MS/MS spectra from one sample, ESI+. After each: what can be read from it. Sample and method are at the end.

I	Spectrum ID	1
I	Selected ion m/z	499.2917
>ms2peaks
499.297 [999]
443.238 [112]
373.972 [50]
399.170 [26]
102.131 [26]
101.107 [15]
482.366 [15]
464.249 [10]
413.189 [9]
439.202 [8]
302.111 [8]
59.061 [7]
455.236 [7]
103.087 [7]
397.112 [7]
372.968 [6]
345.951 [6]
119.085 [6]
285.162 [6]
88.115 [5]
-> Small ions: 119.085 C9H11+, 103.087 C4H11N2O+, 101.107 C5H13N2+. Observed at 62 s.

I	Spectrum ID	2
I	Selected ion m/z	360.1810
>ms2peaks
163.075 [999] [C10H11O2+ loss of C10H15NO3]
343.154 [227] [C20H23O5+ loss of NH3]
105.034 [186] [C7H5O+]
360.183 [81] [C20H26NO5+ precursor]
301.138 [32]
-> Tentatively Di(propylene glycol) dibenzoate, CC(COCC(C)OC(=O)c1ccccc1)OC(=O)c1ccccc1 or a related isomer (C20H22O5, [M+NH4]+). Confidence 0.58. Observed at 63 s.
Candidates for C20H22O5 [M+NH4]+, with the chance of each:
- Di(propylene glycol) dibenzoate, CC(COCC(C)OC(=O)c1ccccc1)OC(=O)c1ccccc1 (40%)
- 3-(3-benzoyloxypropoxy)propyl benzoate, O=C(OCCCOCCCOC(=O)c1ccccc1)c1ccccc1 (8%)
- 2-(2-benzoyloxypropoxy)propyl benzoate, CC(COC(=O)c1ccccc1)OCC(C)OC(=O)c1ccccc1 (4%)
- 2-(1-benzoyloxypropan-2-yloxy)propyl benzoate, CC(COC(=O)c1ccccc1)OC(C)COC(=O)c1ccccc1 (3%)
- not listed (45%)

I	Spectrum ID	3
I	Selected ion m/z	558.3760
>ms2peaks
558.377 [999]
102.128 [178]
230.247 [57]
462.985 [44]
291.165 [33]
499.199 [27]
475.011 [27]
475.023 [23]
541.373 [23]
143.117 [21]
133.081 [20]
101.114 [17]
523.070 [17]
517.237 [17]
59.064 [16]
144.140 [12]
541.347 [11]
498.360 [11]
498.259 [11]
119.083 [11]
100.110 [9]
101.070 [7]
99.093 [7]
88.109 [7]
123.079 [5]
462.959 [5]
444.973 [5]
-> Small ions: 102.128 C6H16N+. Candidate ion formulas, none certain: C28H52N3O8+ 0.23. Observed at 65 s.

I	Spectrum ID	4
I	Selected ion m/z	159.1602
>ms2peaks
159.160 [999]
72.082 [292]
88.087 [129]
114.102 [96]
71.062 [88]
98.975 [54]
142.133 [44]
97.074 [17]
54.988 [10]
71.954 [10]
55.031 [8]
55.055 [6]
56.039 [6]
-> Ion C7H19N4+, likely [M+H]+ of C7H18N4; structure open. Observed at 66 s.

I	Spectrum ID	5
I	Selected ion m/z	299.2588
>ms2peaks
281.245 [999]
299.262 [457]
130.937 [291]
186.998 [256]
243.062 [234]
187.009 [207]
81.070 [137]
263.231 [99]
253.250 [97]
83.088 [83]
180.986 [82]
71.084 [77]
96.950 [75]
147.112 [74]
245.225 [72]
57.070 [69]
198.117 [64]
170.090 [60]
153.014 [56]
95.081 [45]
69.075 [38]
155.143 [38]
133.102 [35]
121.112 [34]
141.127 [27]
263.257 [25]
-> Ion formula C18H35O3+; adduct and structure open. This scan alone may not settle the call. Observed at 68 s.

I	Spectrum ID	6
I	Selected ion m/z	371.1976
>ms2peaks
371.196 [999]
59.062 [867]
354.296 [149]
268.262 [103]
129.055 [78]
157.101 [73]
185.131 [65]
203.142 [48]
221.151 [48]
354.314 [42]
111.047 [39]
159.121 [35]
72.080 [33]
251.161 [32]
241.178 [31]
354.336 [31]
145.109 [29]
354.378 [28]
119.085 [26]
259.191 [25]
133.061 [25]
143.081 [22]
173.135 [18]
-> Small ions: 157.101 C12H13+, 129.055 C6H9O3+. Observed at 69 s.

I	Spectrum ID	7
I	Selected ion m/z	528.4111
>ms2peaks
528.412 [999] [C26H58NO9+ precursor]
511.384 [250] [C26H55O9+ loss of NH3]
371.227 [82] [C16H35O9+ loss of C10H23N]
88.114 [51]
133.087 [47] [C6H13O3+]
177.113 [33] [C8H17O4+]
429.170 [32]
89.061 [25] [C4H9O2+]
229.215 [24] [C14H29O2+]
415.204 [18]
490.228 [18]
221.131 [14] [C17H17+]
302.145 [9]
89.067 [9]
468.216 [9]
273.251 [8]
526.738 [8]
493.340 [7]
273.230 [7]
85.101 [7]
387.243 [7]
353.206 [6]
511.282 [6]
117.093 [6]
309.187 [6]
467.347 [6]
465.304 [6]
327.199 [5]
239.152 [5]
185.192 [5]
-> Tentatively CCCCCCCCCCOCCOCCOCCOCCOCCOCCOCCOCCO or a related isomer (C26H54O9, [M+NH4]+). Confidence 0.54. Observed at 70 s.
Candidates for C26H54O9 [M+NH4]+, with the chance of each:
- CCCCCCCCCCOCCOCCOCCOCCOCCOCCOCCOCCO (54%)
- CC(C)CCCCCCCOCCOCCOCCOCCOCCOCCOCCOCCO (4%)
- CCCCCC(CCC)COCCOCCOCCOCCOCCOCCOCCOCCO (4%)
- not listed (38%)

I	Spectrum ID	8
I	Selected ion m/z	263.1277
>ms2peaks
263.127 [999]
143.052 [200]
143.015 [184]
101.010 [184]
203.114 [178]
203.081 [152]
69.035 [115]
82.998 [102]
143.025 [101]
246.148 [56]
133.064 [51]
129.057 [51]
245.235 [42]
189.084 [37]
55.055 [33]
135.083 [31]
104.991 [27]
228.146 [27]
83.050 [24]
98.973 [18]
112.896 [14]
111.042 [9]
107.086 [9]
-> Ion formula probably C15H19O4+. This scan alone may not settle the call. Observed at 70 s.

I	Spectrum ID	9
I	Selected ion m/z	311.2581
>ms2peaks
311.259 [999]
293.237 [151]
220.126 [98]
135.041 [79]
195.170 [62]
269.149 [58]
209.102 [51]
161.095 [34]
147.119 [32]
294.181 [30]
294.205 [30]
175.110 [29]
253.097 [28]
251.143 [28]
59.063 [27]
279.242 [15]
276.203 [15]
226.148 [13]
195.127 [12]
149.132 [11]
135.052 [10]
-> Ion formula probably C19H35O3+. This scan alone may not settle the call. Observed at 74 s.

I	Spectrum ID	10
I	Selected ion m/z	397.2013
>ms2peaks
397.201 [999] [C24H29O5+ precursor]
207.101 [256] [C12H15O3+ loss of C12H14O2]
263.126 [251] [C15H19O4+ loss of C9H10O]
135.080 [238] [C9H11O+]
119.085 [144] [C9H11+]
133.064 [109] [C9H9O+]
107.085 [101] [C8H11+]
199.110 [50] [C14H15O+ loss of C10H14O4]
149.096 [37] [C10H13O+]
101.024 [35] [C4H5O3+]
157.101 [31] [C12H13+]
129.054 [28] [C6H9O3+]
171.116 [26] [C13H15+]
161.096 [25] [C11H13O+]
217.121 [25] [C14H17O2+ loss of C10H12O3]
145.100 [24] [C11H13+]
133.101 [20] [C10H13+]
111.044 [16] [C6H7O2+]
95.049 [16] [C6H7O+]
173.096 [15] [C12H13O+]
105.070 [13] [C8H9+]
380.313 [12]
91.055 [12]
156.091 [11]
83.049 [10]
113.060 [8]
143.084 [8]
274.270 [6]
147.117 [6]
181.100 [6]
69.036 [6]
142.078 [6]
-> Ion formula probably C24H29O5+. Confidence 0.58. Observed at 76 s.
Candidates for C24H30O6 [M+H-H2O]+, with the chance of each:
- Dimethyldibenzylidene sorbitol, Cc1ccc(C2OC3COC(c4ccc(C)c(C)c4)OC3C(C(O)CO)O2)cc1C (10%)
- Cc1cc(C)cc(C2OC3COC(c4cc(C)cc(C)c4)OC3C(C(O)CO)O2)c1 (3%)
- not listed (87%)

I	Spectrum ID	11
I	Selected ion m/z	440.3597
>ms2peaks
174.127 [999] [C12H16N+]
347.250 [767]
440.356 [287] [C22H50NO7+ precursor]
423.336 [179]
299.259 [45]
425.278 [44]
133.087 [30]
229.221 [26]
180.980 [26]
89.060 [25]
132.079 [23]
283.173 [22]
144.079 [21]
-> Ion formula probably C22H50NO7+. The call may need more than this one scan. Confidence 0.54. Observed at 76 s.

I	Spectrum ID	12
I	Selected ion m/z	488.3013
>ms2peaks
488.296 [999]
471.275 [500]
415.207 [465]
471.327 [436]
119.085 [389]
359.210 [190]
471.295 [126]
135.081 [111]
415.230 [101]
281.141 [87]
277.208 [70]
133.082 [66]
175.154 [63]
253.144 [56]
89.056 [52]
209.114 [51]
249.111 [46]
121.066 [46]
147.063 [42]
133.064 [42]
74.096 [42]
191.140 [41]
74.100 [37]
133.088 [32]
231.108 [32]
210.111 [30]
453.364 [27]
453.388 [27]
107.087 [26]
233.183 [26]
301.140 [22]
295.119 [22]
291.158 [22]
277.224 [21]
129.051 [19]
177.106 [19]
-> Neutral losses: NH3 to 471.275. Small ions: 135.081 C9H11O+, 121.066 C8H9O+, 119.085 C9H11+, 74.096 C4H12N+. Observed at 77 s.

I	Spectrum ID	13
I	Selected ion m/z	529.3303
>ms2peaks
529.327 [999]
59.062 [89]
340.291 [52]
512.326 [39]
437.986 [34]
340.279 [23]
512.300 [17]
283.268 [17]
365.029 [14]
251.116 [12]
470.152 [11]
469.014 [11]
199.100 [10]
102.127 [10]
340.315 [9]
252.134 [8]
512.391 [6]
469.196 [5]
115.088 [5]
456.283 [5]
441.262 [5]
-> Small ions: 115.088 C5H11N2O+, 102.127 C6H16N+. Observed at 77 s.

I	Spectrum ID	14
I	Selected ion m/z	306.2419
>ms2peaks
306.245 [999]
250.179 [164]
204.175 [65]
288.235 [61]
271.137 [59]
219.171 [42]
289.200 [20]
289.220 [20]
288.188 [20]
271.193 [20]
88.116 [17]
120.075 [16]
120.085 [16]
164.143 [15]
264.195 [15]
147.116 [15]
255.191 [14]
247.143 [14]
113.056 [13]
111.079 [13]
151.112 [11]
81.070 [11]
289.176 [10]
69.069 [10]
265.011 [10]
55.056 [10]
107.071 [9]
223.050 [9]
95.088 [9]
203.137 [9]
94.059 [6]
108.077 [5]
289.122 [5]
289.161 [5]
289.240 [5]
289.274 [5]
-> Neutral losses: C4H8 to 250.179. Small ions: 164.143 C11H18N+, 151.112 C10H15O+, 147.116 C11H15+, 81.070 C6H9+, 69.069 C5H9+. Observed at 78 s.

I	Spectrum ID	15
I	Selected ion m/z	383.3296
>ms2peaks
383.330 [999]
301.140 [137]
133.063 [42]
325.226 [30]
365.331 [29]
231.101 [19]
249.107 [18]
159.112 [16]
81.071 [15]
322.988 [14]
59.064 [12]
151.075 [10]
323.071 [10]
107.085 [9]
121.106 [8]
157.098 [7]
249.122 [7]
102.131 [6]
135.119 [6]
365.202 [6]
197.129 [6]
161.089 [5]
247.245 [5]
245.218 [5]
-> Small ions: 107.085 C8H11+, 81.071 C6H9+. Observed at 81 s.

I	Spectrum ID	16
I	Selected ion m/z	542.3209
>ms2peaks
542.325 [999] [C26H50NNaO7P+ precursor]
483.250 [250] [C23H41NaO7P+ loss of C3H9N]
371.226 [84]
337.272 [79]
146.982 [50] [C2H5NaO4P+]
88.113 [30] [C5H14N+]
133.086 [25]
177.112 [16]
359.258 [14] [C23H35O3+ loss of C3H15NNaO4P]
525.403 [13]
89.060 [9]
525.375 [7]
86.095 [7]
525.390 [6]
359.238 [5]
-> Tentatively the lipid LPC 18:2 (C26H50NO7P, [M+Na]+). Confidence 0.53. Observed at 82 s.

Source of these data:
Run type: pooled QC
Method: QTOF positive mode
Title: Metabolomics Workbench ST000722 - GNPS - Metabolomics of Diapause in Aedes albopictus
